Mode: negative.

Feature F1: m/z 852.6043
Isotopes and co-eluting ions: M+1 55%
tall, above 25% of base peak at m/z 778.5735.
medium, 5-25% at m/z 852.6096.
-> Probably PC O-38:6, C46H82NO7P, as [M+CH3COO]-. The selected precursor is its M+2 isotope peak. Eluted at 2.2 min. CE 30.

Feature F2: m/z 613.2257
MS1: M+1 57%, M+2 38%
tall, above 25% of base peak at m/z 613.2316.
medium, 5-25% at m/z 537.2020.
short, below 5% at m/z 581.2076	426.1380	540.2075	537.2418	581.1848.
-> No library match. Tentative formulas, best first: C27H37N2O14-, score 0.11. Eluted at 2.2 min. CE 30.

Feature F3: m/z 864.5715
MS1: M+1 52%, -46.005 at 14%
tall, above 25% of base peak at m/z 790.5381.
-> Ion formula C48H83NO10P-; adduct and structure open. Likely class: Glycerophospholipids. This scan alone may not settle the call. Eluted at 2.2 min. CE 30.

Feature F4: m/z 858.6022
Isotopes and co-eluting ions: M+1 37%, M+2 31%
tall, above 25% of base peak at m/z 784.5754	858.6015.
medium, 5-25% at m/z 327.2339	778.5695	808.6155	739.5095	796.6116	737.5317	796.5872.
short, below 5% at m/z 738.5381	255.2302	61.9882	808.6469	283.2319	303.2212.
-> Ion formula probably C50H85NO8P-. This ion alone may not settle the call. Eluted at 2.2 min. CE 30.

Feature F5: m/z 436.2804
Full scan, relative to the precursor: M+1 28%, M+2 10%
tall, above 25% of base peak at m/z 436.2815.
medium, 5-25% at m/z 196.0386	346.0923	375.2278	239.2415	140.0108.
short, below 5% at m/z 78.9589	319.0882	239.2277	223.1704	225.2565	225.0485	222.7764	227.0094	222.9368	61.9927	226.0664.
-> A weak lead: LPE O-16:1, C21H44NO6P, [M-H]-. Eluted at 2.3 min. CE 30.
Assigned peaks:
- 436.2815 C21H43NO6P- precursor
- 375.2278 C19H36O5P-
- 225.2565 C16H33-
- 223.1704 C14H23O2-
- 140.0108 C2H7NO4P-
- 78.9589 O3P-

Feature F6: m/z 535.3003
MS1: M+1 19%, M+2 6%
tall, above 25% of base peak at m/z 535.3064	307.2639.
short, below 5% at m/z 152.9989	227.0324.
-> A weak lead: LPG 20:2, C26H49O9P, [M-H]-. Eluted at 2.2 min. CE 30.
Assigned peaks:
- 535.3064 C26H48O9P- precursor
- 307.2639 C20H35O2-

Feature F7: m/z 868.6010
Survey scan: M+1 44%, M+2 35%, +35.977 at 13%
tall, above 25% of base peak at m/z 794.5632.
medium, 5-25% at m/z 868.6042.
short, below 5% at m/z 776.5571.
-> Ion formula probably C48H87NO10P-. Likely class: Glycerophospholipids. Eluted at 2.2 min. CE 30.
Assigned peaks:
- 868.6042 C48H87NO10P- precursor
- 794.5632 C45H81NO8P-

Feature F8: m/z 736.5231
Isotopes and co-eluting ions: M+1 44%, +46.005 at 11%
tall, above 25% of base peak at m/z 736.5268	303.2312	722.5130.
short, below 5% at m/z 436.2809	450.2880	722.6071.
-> Ion C42H75NO7P-, likely [M-H]- of C42H76NO7P; structure open. Eluted at 2.2 min. CE 30.
Assigned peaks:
- 736.5268 C42H75NO7P- precursor
- 722.5130 C41H73NO7P-
- 436.2809 C21H43NO6P-
- 303.2312 C20H31O2-

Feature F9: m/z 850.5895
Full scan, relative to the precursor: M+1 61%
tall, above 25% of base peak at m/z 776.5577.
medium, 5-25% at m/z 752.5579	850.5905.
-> Probably PC O-38:6, C46H82NO7P, as [M+CH3COO]-. This scan alone may not settle the call. Eluted at 2.2 min. CE 30.
Assigned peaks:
- 850.5905 C48H85NO9P- precursor
- 752.5579 C43H79NO7P-

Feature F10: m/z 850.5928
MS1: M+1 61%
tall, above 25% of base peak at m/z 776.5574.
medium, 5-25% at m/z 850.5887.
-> Probably PC O-38:6, C46H82NO7P, as [M+CH3COO]-. Eluted at 2.2 min. CE 30.
Assigned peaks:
- 850.5887 C48H85NO9P- precursor
- 776.5574 C45H79NO7P-

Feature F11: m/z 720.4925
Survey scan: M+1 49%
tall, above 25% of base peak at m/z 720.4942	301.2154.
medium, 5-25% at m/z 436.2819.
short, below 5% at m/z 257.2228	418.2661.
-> A weak lead: PE O-36:6, C41H72NO7P, [M-H]-. Eluted at 2.2 min. CE 30.
Assigned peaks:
- 720.4942 C41H71NO7P- precursor
- 436.2819 C21H43NO6P-
- 301.2154 C20H29O2-

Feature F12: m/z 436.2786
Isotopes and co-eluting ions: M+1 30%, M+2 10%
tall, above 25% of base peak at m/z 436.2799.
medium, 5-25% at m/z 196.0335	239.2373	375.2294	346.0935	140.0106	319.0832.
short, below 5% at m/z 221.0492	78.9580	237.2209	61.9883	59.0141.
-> Ion formula probably C21H43NO6P-. Eluted at 2.2 min. CE 30.

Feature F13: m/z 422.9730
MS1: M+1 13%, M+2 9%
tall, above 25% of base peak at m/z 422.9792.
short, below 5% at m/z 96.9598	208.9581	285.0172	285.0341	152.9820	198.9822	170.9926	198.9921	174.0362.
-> Likely inorganic or metal-containing ion. Eluted at 2.2 min. CE 30.

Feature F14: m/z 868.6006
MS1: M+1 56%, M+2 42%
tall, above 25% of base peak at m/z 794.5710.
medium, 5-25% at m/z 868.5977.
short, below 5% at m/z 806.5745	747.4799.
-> Ion formula probably C48H87NO10P-. Likely class: Glycerophospholipids. Eluted at 2.2 min. CE 30.

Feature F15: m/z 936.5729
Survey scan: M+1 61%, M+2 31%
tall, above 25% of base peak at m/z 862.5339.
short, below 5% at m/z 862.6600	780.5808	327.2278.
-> Probably PC 44:12, C52H80NO8P, as [M+CH3COO]-. Eluted at 2.2 min. CE 30.
Assigned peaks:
- 862.5339 C51H77NO8P-

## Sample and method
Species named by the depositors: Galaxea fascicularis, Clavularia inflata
Acquired on: ABI Sciex 6600 TripleTOF
Run details: method: HILIC, negative mode; time: 72 h; treatment: control (27 °C); material: whole coral holobiont; chromatography: HILIC; ACQUITY UPLC BEH Amide (100 x 2.1mm,1.7um)
Study: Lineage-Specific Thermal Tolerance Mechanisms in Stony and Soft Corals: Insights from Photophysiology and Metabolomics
